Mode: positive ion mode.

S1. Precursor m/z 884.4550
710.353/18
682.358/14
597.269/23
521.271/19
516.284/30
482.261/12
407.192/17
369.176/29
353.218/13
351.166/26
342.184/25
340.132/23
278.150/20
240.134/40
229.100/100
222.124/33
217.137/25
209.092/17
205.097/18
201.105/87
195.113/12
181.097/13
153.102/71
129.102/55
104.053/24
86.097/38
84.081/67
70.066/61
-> Small ions: 153.102 C8H13N2O+, 129.102 C6H13N2O+, 86.097 C5H12N+, 84.081 C5H10N+. Often a marker: 86.097 (leucine or isoleucine immonium), 84.081 (lysine or pipecolate immonium); isomers are possible. CE 35.

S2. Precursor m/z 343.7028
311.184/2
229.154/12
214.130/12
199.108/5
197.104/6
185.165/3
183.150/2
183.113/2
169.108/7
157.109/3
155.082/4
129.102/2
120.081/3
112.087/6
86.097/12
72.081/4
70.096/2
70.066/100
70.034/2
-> Small ions: 112.087 C5H10N3+, 86.097 C5H12N+. CE 35.

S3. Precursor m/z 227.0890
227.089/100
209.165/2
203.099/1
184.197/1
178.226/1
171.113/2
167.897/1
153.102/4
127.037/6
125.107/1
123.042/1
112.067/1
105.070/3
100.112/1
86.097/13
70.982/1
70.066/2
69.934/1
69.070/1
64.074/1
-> Small ions: 153.102 C8H13N2O+. CE 35.
